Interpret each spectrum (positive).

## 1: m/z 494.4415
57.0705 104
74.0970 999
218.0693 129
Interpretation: Ion formula probably C27H60NO6+. This spectrum alone may not be enough to confirm it. Estimated probability 0.54. Eluted at 6.0 min.
Assigned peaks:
  57.0705 = C4H9+

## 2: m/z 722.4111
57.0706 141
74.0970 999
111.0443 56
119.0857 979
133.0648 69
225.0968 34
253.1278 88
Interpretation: Low-mass fragments fit 119.0857 C9H11+, 111.0443 C6H7O2+. No confident formula. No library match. Eluted at 6.0 min.

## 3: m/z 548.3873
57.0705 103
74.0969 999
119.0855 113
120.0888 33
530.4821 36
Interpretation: Low-mass fragments fit 119.0855 C9H11+, 74.0969 C4H12N+. No confident formula. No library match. Eluted at 6.1 min.

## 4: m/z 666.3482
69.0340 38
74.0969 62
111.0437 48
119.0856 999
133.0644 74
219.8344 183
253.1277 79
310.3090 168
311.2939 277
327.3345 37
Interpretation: Low-mass fragments fit 133.0644 C9H9O+, 119.0856 C9H11+, 74.0969 C4H12N+. No confident formula. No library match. Eluted at 6.1 min.

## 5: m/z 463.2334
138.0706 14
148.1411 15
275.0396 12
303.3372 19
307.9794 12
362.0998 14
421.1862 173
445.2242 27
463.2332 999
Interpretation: Ion formula probably C26H31N4O4+. Estimated probability 0.59. Eluted at 6.0 min.
Candidates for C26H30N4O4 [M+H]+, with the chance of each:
  Cc1c(-c2noc(-c3ccc(OC(C)C)c(C#N)c3)n2)ccc2c1CCN(CC(O)CO)CC2 17%
  other 83%
Assigned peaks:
  463.2332 = C26H31N4O4+ precursor
  445.2242 = C26H29N4O3+ loss of H2O
  421.1862 = C23H25N4O4+ loss of C3H6

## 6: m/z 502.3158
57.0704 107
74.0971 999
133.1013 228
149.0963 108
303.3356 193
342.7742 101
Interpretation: The ion is C29H44NO6+. Likely class: Benzene and substituted derivatives. A better scan would help confirm this. Estimated probability 0.98. Eluted at 6.0 min.
Assigned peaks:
  149.0963 = C10H13O+
  133.1013 = C10H13+
  57.0704 = C4H9+

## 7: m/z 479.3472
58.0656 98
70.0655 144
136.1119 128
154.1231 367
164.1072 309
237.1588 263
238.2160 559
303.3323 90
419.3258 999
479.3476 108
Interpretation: Ion formula probably C27H47N2O5+. Estimated probability 0.59. Eluted at 6.1 min.
Assigned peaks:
  479.3476 = C27H47N2O5+ precursor
  419.3258 = C25H43N2O3+ loss of C2H4O2
  238.2160 = C15H28NO+
  164.1072 = C10H14NO+
  154.1231 = C9H16NO+
  136.1119 = C9H14N+
  70.0655 = C4H8N+
  58.0656 = C3H8N+

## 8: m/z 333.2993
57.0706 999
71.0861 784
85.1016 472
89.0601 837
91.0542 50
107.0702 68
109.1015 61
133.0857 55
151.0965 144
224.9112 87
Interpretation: [M+H]+ of C19H40O4; a weak lead is 2-[2-(2-tridecoxyethoxy)ethoxy]ethanol, CCCCCCCCCCCCCOCCOCCOCCO or something close to it. Estimated probability 0.63. Eluted at 6.0 min.
Candidates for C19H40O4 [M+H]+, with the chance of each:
  2-[2-(2-tridecoxyethoxy)ethoxy]ethanol, CCCCCCCCCCCCCOCCOCCOCCO 63%
  2-[2-[2-(11-methyldodecoxy)ethoxy]ethoxy]ethanol, CC(C)CCCCCCCCCCOCCOCCOCCO 4%
  other 33%
Assigned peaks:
  151.0965 = C6H15O4+
  109.1015 = C8H13+
  107.0702 = C4H11O3+
  91.0542 = C7H7+
  85.1016 = C6H13+
  71.0861 = C5H11+
  57.0706 = C4H9+

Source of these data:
Sample origin: Bacillus subtilis
Mass spectrometer: Q Exactive HF
Preparation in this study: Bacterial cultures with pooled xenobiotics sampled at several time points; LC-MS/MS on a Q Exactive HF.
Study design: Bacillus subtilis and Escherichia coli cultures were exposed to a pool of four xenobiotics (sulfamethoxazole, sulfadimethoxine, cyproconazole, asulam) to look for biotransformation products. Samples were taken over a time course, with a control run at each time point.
Method: Q Exactive HF
Time: time point 0
Data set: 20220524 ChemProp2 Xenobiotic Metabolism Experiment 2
